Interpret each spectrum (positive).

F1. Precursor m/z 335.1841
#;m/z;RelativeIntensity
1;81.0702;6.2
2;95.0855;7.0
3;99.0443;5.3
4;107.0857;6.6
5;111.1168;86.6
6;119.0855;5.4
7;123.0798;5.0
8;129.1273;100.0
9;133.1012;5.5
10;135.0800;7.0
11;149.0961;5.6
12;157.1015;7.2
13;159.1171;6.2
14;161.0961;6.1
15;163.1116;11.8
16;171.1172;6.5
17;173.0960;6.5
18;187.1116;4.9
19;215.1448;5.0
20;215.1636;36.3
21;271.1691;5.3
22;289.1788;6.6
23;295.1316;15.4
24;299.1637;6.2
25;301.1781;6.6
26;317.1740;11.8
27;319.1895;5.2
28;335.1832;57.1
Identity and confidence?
Tentative composition C19H27O5+. RT 8.2 min.
Peak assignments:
- 81.0702 C6H9+
- 95.0855 C7H11+
- 99.0443 C5H7O2+
- 107.0857 C8H11+
- 111.1168 C8H15+
- 119.0855 C9H11+
- 123.0798 C8H11O+
- 129.1273 C8H17O+
- 133.1012 C10H13+
- 135.0800 C9H11O+
- 149.0961 C10H13O+
- 157.1015 C12H13+
- 159.1171 C12H15+
- 161.0961 C11H13O+
- 163.1116 C11H15O+
- 171.1172 C13H15+
- 173.0960 C12H13O+
- 187.1116 C13H15O+
- 215.1636 C12H23O3+
- 271.1691 C18H23O2+
- 289.1788 C18H25O3+
- 299.1637 C19H23O3+
- 317.1740 C19H25O4+
- 335.1832 precursor

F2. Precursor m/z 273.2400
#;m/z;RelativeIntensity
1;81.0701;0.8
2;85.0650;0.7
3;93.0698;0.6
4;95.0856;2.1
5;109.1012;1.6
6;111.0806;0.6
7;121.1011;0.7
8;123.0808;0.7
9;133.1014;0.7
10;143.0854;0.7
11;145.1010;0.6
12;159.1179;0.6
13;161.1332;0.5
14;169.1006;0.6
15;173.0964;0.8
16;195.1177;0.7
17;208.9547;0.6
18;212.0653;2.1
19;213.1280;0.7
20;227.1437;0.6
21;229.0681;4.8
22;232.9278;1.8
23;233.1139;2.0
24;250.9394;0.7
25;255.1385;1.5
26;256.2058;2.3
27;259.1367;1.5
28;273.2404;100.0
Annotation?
No confident formula. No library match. RT 8.1 min.

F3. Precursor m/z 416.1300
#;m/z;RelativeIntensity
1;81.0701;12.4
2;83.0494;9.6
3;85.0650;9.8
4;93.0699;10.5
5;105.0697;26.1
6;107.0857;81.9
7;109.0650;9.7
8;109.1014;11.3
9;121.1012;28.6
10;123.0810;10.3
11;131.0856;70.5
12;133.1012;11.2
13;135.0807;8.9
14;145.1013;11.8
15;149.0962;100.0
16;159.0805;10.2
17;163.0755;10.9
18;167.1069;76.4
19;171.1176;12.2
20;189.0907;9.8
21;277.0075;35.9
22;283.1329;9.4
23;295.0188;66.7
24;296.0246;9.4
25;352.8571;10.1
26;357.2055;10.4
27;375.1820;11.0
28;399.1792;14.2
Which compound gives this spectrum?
By mass alone: 171.1176 C13H15+, 145.1013 C11H13+, 133.1012 C10H13+, 131.0856 C10H11+, 123.0810 C8H11O+, 121.1012 C9H13+, 109.1014 C8H13+, 107.0857 C8H11+, 105.0697 C8H9+, 93.0699 C7H9+, 81.0701 C6H9+. Formula candidates: C14H27NO11P+ 0.31; C16H22N3O10+ 0.28. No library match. RT 7.9 min.

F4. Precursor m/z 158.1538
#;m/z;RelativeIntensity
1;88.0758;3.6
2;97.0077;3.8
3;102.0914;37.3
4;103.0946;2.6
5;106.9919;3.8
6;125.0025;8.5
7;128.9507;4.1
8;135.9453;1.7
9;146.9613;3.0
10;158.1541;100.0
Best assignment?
C9H20NO+; most likely C9H19NO as [M+H]+. No structure assigned. RT 8.0 min.
Peak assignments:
- 88.0758 C4H10NO+
- 102.0914 C5H12NO+
- 158.1541 precursor
Candidates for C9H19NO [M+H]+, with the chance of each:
- 3-methyl-N-(2-methylpropyl)butanamide, CC(C)CNC(=O)CC(C)C: 0.06
- N-(2-methylpropyl)pentanamide, CCCCC(=O)NCC(C)C: 0.06
- N,N-dibutylformamide, CCCCN(C=O)CCCC: 0.05
- other: 0.83

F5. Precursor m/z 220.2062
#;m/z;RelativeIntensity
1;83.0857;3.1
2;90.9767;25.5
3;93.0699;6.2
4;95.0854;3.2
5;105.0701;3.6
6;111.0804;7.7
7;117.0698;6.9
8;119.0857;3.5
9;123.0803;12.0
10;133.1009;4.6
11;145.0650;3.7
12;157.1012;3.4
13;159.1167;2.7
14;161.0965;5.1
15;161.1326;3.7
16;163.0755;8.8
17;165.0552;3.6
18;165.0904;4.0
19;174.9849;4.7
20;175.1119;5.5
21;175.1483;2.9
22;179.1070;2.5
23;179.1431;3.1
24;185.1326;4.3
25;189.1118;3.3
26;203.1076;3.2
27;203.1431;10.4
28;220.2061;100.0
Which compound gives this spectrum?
Tentative composition C15H26N+. RT 8.2 min.

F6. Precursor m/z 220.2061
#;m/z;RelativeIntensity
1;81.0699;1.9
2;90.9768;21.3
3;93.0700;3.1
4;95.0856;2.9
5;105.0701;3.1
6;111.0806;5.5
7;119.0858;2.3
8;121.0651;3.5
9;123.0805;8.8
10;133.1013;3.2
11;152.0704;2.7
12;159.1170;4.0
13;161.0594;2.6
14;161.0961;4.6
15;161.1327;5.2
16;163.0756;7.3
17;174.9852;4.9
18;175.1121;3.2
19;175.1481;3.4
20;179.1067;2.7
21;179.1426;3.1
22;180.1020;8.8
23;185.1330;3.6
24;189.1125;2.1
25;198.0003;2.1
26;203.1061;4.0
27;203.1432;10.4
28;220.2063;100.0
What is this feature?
Tentative composition C15H26N+. RT 8.1 min.

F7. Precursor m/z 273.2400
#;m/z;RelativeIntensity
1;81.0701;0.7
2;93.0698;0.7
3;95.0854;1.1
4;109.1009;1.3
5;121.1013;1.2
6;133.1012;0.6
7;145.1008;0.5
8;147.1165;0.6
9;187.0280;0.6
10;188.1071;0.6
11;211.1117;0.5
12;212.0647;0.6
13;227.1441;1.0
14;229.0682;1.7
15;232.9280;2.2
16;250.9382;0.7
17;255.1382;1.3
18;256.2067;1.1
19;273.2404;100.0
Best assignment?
No confident formula. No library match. RT 8.2 min.

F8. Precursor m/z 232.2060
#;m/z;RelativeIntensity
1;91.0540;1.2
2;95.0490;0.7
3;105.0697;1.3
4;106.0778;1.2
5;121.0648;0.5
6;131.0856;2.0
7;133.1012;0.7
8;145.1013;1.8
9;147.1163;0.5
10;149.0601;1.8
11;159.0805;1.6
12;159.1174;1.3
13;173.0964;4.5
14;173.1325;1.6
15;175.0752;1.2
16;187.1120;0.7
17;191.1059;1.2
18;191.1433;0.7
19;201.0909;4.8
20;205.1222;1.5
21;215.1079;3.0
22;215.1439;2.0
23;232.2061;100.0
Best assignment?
Precursor loses C3H9N to 173.1325. By mass alone: 173.1325 C13H17+, 159.1174 C12H15+, 147.1163 C11H15+, 145.1013 C11H13+, 133.1012 C10H13+, 131.0856 C10H11+, 105.0697 C8H9+, 91.0540 C7H7+. No confident formula. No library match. RT 8.1 min.

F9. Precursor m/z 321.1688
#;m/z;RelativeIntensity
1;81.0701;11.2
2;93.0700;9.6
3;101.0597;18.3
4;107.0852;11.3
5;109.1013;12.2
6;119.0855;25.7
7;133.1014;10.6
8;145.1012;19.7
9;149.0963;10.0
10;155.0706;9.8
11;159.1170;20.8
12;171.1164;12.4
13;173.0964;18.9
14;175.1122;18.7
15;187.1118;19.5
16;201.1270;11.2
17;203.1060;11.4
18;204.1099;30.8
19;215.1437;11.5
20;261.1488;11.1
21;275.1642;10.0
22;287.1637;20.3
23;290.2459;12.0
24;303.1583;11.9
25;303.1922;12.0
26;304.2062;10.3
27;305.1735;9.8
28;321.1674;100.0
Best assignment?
C18H25O5+; most likely C18H24O5 as [M+H]+. No structure assigned. RT 8.2 min.
Peak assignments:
- 81.0701 C6H9+
- 93.0700 C7H9+
- 101.0597 C5H9O2+
- 107.0852 C8H11+
- 109.1013 C8H13+
- 119.0855 C9H11+
- 133.1014 C10H13+
- 145.1012 C11H13+
- 149.0963 C10H13O+
- 155.0706 C8H11O3+
- 159.1170 C12H15+
- 171.1164 C13H15+
- 173.0964 C12H13O+
- 175.1122 C12H15O+
- 187.1118 C13H15O+
- 201.1270 C14H17O+
- 203.1060 C13H15O2+
- 215.1437 C15H19O+
- 261.1488 C16H21O3+
- 275.1642 C17H23O3+
- 303.1583 C18H23O4+
- 321.1674 precursor
Candidates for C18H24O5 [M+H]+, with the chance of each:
- CC(=O)OC1C=C(C)CCC2OC2(C)CC2OC(=O)C3(CC3)C12: 0.17
- C=C(C)C1CCC(C)(OC(=O)C(=O)OC)C2CC(=O)C(C)=C2C1: 0.04
- other: 0.79

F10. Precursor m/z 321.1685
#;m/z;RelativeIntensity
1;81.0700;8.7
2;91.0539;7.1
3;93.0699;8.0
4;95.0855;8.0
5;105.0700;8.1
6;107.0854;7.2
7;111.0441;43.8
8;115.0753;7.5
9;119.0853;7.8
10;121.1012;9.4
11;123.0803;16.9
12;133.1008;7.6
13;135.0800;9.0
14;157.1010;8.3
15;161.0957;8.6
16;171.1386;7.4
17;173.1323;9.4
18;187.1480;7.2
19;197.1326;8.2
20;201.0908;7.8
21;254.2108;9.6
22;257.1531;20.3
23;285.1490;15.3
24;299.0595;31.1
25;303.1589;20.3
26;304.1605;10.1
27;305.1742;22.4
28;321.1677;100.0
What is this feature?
Tentative composition C18H25O5+. RT 7.9 min.
Peak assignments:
- 81.0700 C6H9+
- 91.0539 C7H7+
- 93.0699 C7H9+
- 95.0855 C7H11+
- 105.0700 C8H9+
- 107.0854 C8H11+
- 111.0441 C6H7O2+
- 115.0753 C6H11O2+
- 119.0853 C9H11+
- 121.1012 C9H13+
- 123.0803 C8H11O+
- 133.1008 C10H13+
- 135.0800 C9H11O+
- 157.1010 C12H13+
- 161.0957 C11H13O+
- 171.1386 C10H19O2+
- 173.1323 C13H17+
- 187.1480 C14H19+
- 197.1326 C15H17+
- 201.0908 C13H13O2+
- 257.1531 C17H21O2+
- 285.1490 C18H21O3+
- 303.1589 C18H23O4+
- 321.1677 precursor

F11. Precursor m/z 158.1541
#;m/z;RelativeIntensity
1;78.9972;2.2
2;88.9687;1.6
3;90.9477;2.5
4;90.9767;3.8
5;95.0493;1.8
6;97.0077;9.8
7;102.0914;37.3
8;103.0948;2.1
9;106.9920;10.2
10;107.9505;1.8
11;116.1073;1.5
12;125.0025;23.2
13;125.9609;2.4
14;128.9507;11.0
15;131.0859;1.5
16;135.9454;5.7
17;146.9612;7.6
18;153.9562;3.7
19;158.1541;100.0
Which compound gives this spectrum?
C9H20NO+; most likely C9H19NO as [M+H]+. No structure assigned. RT 8.2 min.

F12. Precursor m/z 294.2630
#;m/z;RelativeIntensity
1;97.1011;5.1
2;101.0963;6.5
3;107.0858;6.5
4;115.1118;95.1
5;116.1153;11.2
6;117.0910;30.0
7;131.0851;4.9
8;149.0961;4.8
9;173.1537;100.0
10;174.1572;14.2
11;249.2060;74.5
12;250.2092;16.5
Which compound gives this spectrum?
C15H36NO4+; most likely C15H32O4 as [M+NH4]+. No structure assigned. RT 8.0 min.
Peak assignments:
- 97.1011 C7H13+
- 101.0963 C6H13O+
- 107.0858 C8H11+
- 115.1118 C7H15O+
- 117.0910 C6H13O2+
- 249.2060 C13H29O4+
Candidates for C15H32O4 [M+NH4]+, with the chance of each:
- 1-[2-[2-(2-ethoxypropoxy)propoxy]propoxy]butane, CCCCOCC(C)OCC(C)OCC(C)OCC: 0.11
- other: 0.89

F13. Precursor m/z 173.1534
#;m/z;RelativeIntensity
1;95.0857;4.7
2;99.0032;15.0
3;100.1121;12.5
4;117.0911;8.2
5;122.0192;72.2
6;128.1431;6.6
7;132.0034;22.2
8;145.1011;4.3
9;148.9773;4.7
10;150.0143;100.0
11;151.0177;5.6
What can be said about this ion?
C10H21O2+; most likely C10H20O2 as [M+H]+. No structure assigned. Much of the strong signal is not assigned to this ion. RT 8.0 min.

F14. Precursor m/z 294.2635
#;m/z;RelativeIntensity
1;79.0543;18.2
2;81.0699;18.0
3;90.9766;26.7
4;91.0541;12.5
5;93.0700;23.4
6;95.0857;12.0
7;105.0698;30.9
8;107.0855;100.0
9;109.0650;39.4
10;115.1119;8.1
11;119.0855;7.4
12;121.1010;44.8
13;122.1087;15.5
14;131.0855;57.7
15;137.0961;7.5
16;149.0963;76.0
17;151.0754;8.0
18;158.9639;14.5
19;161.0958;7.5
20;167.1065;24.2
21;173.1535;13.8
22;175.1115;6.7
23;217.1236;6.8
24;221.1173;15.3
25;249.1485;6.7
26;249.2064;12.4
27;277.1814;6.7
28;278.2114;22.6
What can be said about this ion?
C15H36NO4+; most likely C15H32O4 as [M+NH4]+. No structure assigned. A better scan would help confirm this. RT 8.1 min.
Peak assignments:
- 79.0543 C6H7+
- 81.0699 C6H9+
- 91.0541 C7H7+
- 93.0700 C7H9+
- 95.0857 C7H11+
- 105.0698 C8H9+
- 107.0855 C8H11+
- 109.0650 C7H9O+
- 115.1119 C7H15O+
- 119.0855 C9H11+
- 121.1010 C9H13+
- 137.0961 C9H13O+
- 249.2064 C13H29O4+

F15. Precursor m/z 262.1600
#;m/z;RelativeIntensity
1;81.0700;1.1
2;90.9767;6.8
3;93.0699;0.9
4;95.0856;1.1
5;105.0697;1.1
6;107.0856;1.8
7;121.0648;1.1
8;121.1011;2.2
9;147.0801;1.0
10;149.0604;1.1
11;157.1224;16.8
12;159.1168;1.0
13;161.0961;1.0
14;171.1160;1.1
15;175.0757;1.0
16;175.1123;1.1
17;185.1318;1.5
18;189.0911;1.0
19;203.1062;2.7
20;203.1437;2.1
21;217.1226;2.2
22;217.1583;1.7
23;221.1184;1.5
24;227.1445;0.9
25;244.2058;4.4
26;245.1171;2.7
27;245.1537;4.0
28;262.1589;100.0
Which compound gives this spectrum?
By mass alone: 105.0697 C8H9+, 95.0856 C7H11+, 81.0700 C6H9+. No confident formula. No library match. RT 8.0 min.

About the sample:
Source given for the study: environmental samples
Instrument: Q Exactive
Preparation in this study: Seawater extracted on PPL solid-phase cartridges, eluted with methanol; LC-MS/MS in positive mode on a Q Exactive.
Extract: PPL solid-phase extraction
Material: seawater dissolved organic matter
Method: positive mode
Data set: Marine DOM Hawaii K-Bay Survey
